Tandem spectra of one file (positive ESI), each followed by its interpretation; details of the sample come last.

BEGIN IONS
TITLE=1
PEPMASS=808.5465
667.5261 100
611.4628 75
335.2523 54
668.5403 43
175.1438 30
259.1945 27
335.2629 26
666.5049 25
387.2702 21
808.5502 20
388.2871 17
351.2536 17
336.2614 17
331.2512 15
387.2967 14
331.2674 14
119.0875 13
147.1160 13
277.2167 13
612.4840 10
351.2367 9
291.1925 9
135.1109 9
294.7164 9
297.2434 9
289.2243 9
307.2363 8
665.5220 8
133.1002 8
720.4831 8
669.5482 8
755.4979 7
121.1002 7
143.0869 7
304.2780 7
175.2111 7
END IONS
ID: Best ion formula, uncertain: C45H79NO9P+. This scan alone may not settle the call. tR 188 s. Energy setting: 20.
Peak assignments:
121.1002: C9H13+
133.1002: C10H13+
143.0869: C11H11+
147.1160: C11H15+
277.2167: C18H29O2+
291.1925: C18H27O3+
297.2434: C18H33O3+
351.2536: C21H35O4+
388.2871: C24H38NO3+
669.5482: C43H73O5+
720.4831: C44H67NO5P+ (CH12O4 lost)
755.4979: C45H72O7P+ (2 H2O + NH3 lost)
808.5502: C45H79NO9P+ precursor

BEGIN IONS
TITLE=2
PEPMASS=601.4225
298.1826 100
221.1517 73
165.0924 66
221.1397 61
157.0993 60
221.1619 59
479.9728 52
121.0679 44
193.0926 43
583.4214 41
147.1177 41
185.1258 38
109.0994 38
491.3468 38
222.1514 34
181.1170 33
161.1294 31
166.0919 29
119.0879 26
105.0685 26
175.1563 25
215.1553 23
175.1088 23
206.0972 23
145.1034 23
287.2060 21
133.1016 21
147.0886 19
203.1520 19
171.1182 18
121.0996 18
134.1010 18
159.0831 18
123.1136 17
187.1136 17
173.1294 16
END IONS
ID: The ion is C40H57O4+. This scan alone may not settle the call. Some main peaks are unassigned, so the spectrum may be mixed. tR 188 s. Energy setting: 20.

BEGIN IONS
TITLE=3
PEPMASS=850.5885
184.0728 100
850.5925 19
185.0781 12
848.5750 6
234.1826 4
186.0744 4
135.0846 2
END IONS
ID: Likely the lipid PC 40:6;O (C48H84NO9P, [M+H]+). This scan alone may not settle the call. tR 189 s. Energy setting: 20.
Peak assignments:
184.0728: C5H15NO4P+
850.5925: C48H85NO9P+ precursor

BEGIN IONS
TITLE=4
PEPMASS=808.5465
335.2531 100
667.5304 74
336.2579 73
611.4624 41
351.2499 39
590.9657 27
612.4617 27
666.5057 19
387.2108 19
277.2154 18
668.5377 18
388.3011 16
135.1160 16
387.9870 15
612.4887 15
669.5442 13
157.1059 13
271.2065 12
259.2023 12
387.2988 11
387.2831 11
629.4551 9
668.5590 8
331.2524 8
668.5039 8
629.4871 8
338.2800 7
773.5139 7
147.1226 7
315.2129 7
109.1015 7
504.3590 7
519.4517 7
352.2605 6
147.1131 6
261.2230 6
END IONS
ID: Likely the lipid PE 40:6;O (C45H78NO9P, [M+H]+). This scan alone may not settle the call. tR 189 s. Energy setting: 20.
Peak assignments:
109.1015: C8H13+
135.1160: C10H15+
261.2230: C18H29O+
271.2065: C19H27O+
277.2154: C18H29O2+
315.2129: C24H27+
338.2800: C17H41NO3P+
351.2499: C21H35O4+
504.3590: C30H51NO3P+
667.5304: C43H71O5+
668.5377: C39H75NO5P+
773.5139: C45H74O8P+ (H2O + NH3 lost)

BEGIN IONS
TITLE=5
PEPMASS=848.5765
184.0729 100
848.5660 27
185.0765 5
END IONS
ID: Likely the lipid PC 40:7;O (C48H82NO9P, [M+H]+). This scan alone may not settle the call. tR 190 s. Energy setting: 20.
Peak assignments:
184.0729: C5H15NO4P+

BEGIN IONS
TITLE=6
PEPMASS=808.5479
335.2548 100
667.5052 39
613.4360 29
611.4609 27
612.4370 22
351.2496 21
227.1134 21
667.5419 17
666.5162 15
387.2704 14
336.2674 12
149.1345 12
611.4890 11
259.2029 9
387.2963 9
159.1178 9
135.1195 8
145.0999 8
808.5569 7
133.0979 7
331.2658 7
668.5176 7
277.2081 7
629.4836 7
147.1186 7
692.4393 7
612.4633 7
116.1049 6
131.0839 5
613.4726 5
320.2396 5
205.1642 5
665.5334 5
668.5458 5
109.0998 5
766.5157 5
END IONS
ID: Likely the lipid PE 40:6;O (C45H78NO9P, [M+H]+). This scan alone may not settle the call. tR 190 s. Energy setting: 20.
Peak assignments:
109.0998: C8H13+
131.0839: C10H11+
145.0999: C11H13+
147.1186: C11H15+
159.1178: C12H15+
259.2029: C18H27O+
331.2658: C22H35O2+
335.2548: C21H35O3+
351.2496: C21H35O4+
612.4370: C34H63NO6P+
667.5052: C39H72O6P+
667.5419: C40H76O5P+
692.4393: C42H63NO5P+
808.5569: C45H79NO9P+ precursor

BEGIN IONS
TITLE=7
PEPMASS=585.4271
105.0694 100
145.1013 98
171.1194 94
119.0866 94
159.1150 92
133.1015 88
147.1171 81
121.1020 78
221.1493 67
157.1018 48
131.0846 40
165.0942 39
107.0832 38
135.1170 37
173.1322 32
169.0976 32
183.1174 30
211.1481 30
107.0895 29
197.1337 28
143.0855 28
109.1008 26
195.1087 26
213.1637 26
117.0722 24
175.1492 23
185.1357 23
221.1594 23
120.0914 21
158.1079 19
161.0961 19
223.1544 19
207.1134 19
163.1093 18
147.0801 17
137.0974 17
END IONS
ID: [M+H]+ of C40H56O3; probably Antheraxanthin, CC(C=CC=C(C)C=CC1=C(C)CC(O)CC1(C)C)=CC=CC=C(C)C=CC=C(C)C=CC12OC1(C)CC(O)CC2(C)C or a near isomer. Class: Prenol lipids. tR 190 s. Energy setting: 20.
Possible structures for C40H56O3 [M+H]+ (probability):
50% Antheraxanthin, CC(C=CC=C(C)C=CC1=C(C)CC(O)CC1(C)C)=CC=CC=C(C)C=CC=C(C)C=CC12OC1(C)CC(O)CC2(C)C
14% Flavoxanthin, CC(C=CC=C(C)C=CC1C(C)=CC(O)CC1(C)C)=CC=CC=C(C)C=CC=C(C)C1C=C2C(C)(C)CC(O)CC2(C)O1
7% CC(C=CC=C(C)C=CC1C(C)=CC(O)CC1(C)C)=CC=CC=C(C)C=CC=C(C)C=CC1(O)C(C)=CC(O)CC1(C)C
29% other
Peak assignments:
105.0694: C8H9+
109.1008: C8H13+
119.0866: C9H11+
121.1020: C9H13+
131.0846: C10H11+
133.1015: C10H13+
135.1170: C10H15+
137.0974: C9H13O+
143.0855: C11H11+
145.1013: C11H13+
147.0801: C10H11O+
147.1171: C11H15+
157.1018: C12H13+
161.0961: C11H13O+
173.1322: C13H17+
175.1492: C13H19+
183.1174: C14H15+
197.1337: C15H17+
211.1481: C16H19+
213.1637: C16H21+

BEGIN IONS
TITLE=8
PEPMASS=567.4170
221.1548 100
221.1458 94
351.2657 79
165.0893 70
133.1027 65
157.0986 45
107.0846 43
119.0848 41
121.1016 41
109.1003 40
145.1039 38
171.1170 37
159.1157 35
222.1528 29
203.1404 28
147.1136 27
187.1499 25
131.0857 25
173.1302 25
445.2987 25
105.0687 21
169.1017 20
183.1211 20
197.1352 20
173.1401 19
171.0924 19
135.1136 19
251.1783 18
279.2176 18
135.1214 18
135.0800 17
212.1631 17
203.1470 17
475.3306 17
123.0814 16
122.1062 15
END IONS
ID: Best ion formula, uncertain: C40H55O2+. Class: Prenol lipids. tR 190 s. Energy setting: 20.
Peak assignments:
105.0687: C8H9+
107.0846: C8H11+
109.1003: C8H13+
119.0848: C9H11+
121.1016: C9H13+
123.0814: C8H11O+
131.0857: C10H11+
133.1027: C10H13+
135.0800: C9H11O+
159.1157: C12H15+
165.0893: C10H13O2+
169.1017: C13H13+
171.1170: C13H15+
187.1499: C14H19+
221.1548: C14H21O2+
251.1783: C19H23+
351.2657: C25H35O+

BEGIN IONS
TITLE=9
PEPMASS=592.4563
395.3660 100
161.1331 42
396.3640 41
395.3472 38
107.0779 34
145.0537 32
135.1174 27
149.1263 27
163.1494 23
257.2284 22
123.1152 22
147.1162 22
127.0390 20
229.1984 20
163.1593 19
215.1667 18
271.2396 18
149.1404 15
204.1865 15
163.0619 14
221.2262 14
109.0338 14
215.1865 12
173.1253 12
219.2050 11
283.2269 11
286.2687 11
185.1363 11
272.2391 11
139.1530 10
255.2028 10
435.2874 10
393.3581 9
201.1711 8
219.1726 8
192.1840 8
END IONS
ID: Best ion formula, uncertain: C35H62NO6+. tR 190 s. Energy setting: 20.
Peak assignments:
123.1152: C9H15+
127.0390: C6H7O3+
135.1174: C10H15+
147.1162: C11H15+
161.1331: C12H17+
163.0619: C6H11O5+
163.1494: C12H19+
219.1726: C15H23O+
221.2262: C16H29+
257.2284: C19H29+
271.2396: C20H31+
272.2391: C19H30N+
283.2269: C17H31O3+
395.3660: C29H47+
396.3640: C28H46N+

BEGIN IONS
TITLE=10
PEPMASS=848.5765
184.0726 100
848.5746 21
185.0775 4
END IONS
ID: Best ion formula, uncertain: C46H84NNaO9P+. Class: Glycerophospholipids. Another ion of the same compound would help confirm this. tR 191 s. Energy setting: 20.

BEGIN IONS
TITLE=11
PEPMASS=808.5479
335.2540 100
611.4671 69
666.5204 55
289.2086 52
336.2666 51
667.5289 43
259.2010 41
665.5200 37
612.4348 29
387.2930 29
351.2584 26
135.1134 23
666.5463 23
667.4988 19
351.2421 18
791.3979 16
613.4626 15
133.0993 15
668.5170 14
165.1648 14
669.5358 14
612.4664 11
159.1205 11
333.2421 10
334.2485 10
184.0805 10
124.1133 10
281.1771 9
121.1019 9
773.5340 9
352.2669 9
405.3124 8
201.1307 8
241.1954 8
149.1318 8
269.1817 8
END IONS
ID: Best ion formula, uncertain: C45H79NO9P+. This scan alone may not settle the call. tR 191 s. Energy setting: 20.
Peak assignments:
121.1019: C9H13+
124.1133: C8H14N+
149.1318: C11H17+
165.1648: C12H21+
184.0805: C5H14NO6+
241.1954: C18H25+
333.2421: C21H33O3+
334.2485: C17H37NO3P+
612.4348: C34H63NO6P+
666.5204: C39H73NO5P+
667.5289: C43H71O5+

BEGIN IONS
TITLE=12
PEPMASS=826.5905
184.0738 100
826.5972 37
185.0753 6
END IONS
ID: Best ion formula, uncertain: C46H85NO9P+. tR 191 s. Energy setting: 20.

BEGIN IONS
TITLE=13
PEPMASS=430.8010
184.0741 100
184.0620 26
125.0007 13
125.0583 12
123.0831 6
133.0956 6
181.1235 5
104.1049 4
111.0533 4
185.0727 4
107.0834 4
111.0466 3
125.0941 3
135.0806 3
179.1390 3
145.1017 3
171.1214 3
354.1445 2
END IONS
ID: Reads as multiply charged ion. Another ion of the same compound would help confirm this. tR 192 s. Energy setting: 20.

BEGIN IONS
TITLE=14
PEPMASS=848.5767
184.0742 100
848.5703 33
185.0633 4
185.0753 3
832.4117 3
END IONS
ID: Likely the lipid PC 40:7;O (C48H82NO9P, [M+H]+). This scan alone may not settle the call. tR 192 s. Energy setting: 20.

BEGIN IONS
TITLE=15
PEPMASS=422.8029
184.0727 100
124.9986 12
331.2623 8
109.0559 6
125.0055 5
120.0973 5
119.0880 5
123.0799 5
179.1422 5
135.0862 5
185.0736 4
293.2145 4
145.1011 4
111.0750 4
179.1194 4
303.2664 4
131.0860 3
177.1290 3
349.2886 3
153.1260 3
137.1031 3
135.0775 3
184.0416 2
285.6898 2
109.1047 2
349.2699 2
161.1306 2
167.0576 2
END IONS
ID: Reads as multiply charged ion. Another ion of the same compound would help confirm this. tR 193 s. Energy setting: 20.

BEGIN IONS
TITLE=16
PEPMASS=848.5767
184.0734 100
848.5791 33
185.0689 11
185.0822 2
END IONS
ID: Likely the lipid PC 40:7;O (C48H82NO9P, [M+H]+). This scan alone may not settle the call. tR 193 s. Energy setting: 20.
Peak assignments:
184.0734: C5H15NO4P+
848.5791: C48H83NO9P+ precursor

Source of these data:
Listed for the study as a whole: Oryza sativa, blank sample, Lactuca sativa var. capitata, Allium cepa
Acquired on: Waters Xevo G2 Q-Tof
Sample: growth med: soil (promix and vermiculite); organism: Cucumis sativus; cultivar: Syakitto; tissue: leaf, stem
Project: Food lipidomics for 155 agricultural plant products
